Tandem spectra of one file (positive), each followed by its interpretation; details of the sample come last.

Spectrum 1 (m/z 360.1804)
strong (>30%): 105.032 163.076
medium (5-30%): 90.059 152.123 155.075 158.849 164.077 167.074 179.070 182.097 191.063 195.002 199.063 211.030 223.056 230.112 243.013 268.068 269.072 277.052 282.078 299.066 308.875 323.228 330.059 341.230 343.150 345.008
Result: Ion formula probably C20H26NO5+. Much of the strong signal is not assigned to this ion. tR 1.8 min.

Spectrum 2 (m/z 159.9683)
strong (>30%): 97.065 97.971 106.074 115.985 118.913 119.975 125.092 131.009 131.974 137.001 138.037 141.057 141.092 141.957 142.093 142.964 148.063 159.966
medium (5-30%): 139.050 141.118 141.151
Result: Precursor loses H2O to 141.957, CO to 131.974. No confident formula. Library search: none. tR 1.8 min.

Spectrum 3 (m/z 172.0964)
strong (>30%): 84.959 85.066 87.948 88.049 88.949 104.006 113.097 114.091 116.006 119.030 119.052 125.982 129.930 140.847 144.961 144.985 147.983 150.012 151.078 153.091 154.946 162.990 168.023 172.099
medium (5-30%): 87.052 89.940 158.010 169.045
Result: Ion formula probably C8H14NO3+. This ion alone may not settle the call. Much of the strong signal is not assigned to this ion. tR 1.8 min.

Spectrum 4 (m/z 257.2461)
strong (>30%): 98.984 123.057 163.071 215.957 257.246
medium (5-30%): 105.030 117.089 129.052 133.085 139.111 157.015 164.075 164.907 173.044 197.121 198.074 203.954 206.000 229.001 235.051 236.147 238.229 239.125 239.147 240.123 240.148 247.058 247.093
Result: Ion formula probably C16H33O2+. A better scan would help confirm this. Much of the strong signal is not assigned to this ion. tR 1.8 min.

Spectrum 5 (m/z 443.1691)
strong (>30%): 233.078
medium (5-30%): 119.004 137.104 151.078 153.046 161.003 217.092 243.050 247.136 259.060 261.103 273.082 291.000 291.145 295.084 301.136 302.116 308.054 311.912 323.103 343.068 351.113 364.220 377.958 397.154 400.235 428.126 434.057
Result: Ion formula probably C22H28NaO8+. This ion alone may not settle the call. Much of the strong signal is not assigned to this ion. tR 1.8 min.

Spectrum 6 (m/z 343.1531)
strong (>30%): 105.034 [C7H5O+] 163.076 [C10H11O2+]
medium (5-30%): 106.039 137.092 160.996 164.080 166.204 181.041 193.039 195.072 198.931 221.142 226.161 240.845 243.031 [C13H7O5+] 253.190 283.027 283.111 293.168 296.099 302.065 303.037 307.145 308.861 309.109 327.193 341.042 341.162
Result: [M+H]+ of C20H22O5; a weak lead is Di(propylene glycol) dibenzoate, CC(COCC(C)OC(=O)c1ccccc1)OC(=O)c1ccccc1 or something close to it. (p = 0.64). tR 1.9 min.
Chance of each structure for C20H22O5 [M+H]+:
- Di(propylene glycol) dibenzoate, CC(COCC(C)OC(=O)c1ccccc1)OC(=O)c1ccccc1, p=43%
- 2-(2-benzoyloxypropoxy)propyl benzoate, CC(COC(=O)c1ccccc1)OCC(C)OC(=O)c1ccccc1, p=18%
- 3-(3-benzoyloxypropoxy)propyl benzoate, O=C(OCCCOCCCOC(=O)c1ccccc1)c1ccccc1, p=9%
- not listed, p=30%

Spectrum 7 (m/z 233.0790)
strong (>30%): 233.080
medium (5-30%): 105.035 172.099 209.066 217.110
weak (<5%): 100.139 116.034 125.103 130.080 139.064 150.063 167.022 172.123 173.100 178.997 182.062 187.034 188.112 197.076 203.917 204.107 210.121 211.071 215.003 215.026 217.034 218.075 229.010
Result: Ion formula probably C11H14NaO4+. This ion alone may not settle the call. tR 2.0 min.

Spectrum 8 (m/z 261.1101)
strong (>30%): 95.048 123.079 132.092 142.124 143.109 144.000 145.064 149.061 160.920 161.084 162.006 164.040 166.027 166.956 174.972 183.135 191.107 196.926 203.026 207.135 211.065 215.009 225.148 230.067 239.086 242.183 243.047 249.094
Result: Precursor loses CH5N to 230.067. By mass alone: 142.124 C8H16NO+. No confident formula. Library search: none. tR 2.0 min.

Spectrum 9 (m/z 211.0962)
strong (>30%): 105.034 [C7H5O+] 149.059 [C9H9O2+ (loss of C2H6O2)]
medium (5-30%): 77.038 [C6H5+] 93.076 95.083 97.994 106.884 125.984 130.082 149.082 150.062 150.960 151.072 153.016 162.947 164.070 169.092 170.011 171.099 171.948 180.138 189.051 189.087 196.139 199.063 208.944 209.068 211.098 [C11H15O4+ (precursor)]
Result: [M+H]+ of C11H14O4; best candidate, uncertain: 2-(2-Hydroxyethoxy)ethyl benzoate, O=C(OCCOCCO)c1ccccc1. (p = 0.64). tR 2.0 min.
Chance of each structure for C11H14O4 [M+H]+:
- 2-(2-Hydroxyethoxy)ethyl benzoate, O=C(OCCOCCO)c1ccccc1, p=64%
- not listed, p=36%

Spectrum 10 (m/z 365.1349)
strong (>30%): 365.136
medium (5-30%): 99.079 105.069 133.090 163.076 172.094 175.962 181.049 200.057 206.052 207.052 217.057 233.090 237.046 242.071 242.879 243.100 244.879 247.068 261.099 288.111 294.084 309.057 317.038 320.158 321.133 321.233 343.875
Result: Ion formula probably C20H22NaO5+. This ion alone may not settle the call. tR 2.0 min.

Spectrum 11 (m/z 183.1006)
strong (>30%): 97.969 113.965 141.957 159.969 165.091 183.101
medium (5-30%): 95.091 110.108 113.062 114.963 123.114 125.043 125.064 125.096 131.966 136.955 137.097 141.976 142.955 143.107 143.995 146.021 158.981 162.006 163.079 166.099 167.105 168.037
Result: The ion is C10H15O3+. A better scan would help confirm this. Much of the strong signal is not assigned to this ion. tR 2.0 min.

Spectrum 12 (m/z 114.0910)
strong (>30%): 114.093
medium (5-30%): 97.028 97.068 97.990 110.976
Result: Ion formula probably C6H12NO+. tR 2.0 min.

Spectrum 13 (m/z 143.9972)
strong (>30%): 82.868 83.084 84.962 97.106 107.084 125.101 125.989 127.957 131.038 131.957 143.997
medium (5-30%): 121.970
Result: Likely inorganic or metal-containing ion. A better scan would help confirm this. (p = 0.52). tR 2.1 min.

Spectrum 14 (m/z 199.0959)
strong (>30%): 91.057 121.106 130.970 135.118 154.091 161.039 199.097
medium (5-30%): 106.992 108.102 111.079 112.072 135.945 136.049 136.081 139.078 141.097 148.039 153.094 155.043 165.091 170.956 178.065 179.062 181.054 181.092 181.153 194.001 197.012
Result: Ion formula probably C10H15O4+. A better scan would help confirm this. Much of the strong signal is not assigned to this ion. tR 2.1 min.

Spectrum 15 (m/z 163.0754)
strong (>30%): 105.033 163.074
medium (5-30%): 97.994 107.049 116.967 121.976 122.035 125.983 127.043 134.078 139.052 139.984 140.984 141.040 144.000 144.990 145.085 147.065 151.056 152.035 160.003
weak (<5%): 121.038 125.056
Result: Ion formula probably C10H11O2+. May be an in-source fragment. Much of the strong signal is not assigned to this ion. tR 2.1 min.

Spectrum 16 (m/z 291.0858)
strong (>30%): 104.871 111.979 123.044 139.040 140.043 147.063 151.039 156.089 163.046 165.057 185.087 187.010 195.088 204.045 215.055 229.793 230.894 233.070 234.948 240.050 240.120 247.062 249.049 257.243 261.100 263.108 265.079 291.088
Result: The ion is C15H15O6+. A better scan would help confirm this. Much of the strong signal is not assigned to this ion. tR 2.1 min.

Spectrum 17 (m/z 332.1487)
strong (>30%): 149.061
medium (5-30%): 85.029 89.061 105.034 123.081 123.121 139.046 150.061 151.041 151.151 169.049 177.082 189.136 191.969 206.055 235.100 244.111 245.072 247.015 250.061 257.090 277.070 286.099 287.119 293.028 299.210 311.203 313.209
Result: Ion formula probably C18H22NO5+. A better scan would help confirm this. tR 2.1 min.

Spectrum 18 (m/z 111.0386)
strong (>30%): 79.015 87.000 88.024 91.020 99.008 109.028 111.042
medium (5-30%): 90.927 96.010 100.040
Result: No confident formula. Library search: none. tR 2.1 min.

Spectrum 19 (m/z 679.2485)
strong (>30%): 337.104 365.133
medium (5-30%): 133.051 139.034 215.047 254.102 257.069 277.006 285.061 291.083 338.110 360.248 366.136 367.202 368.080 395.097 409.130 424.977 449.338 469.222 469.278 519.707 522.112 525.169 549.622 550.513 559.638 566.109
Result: Ion formula probably C35H35N8O5S+. (p = 0.57). tR 2.2 min.
Chance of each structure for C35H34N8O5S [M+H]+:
- [C-]#[N+]C(=Cc1cc2c(s1)-c1ccc(N(C)CCOC(=O)NCc3ccc(COc4nc(N)nc5nc[nH]c45)cc3)cc1C2(C)C)C(=O)OC, p=20%
- COC(=O)C(C#N)=Cc1cc2c(s1)-c1ccc(N(C)CCOC(=O)NCc3ccc(COc4nc(N)nc5nc[nH]c45)cc3)cc1C2(C)C, p=7%
- not listed, p=73%

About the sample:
Species: Homo sapiens
Instrument: maXis (Bruker Daltonics maXis series)
Preparation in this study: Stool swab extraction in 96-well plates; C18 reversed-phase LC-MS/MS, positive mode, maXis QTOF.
Sample metadata: material: human stool
Study: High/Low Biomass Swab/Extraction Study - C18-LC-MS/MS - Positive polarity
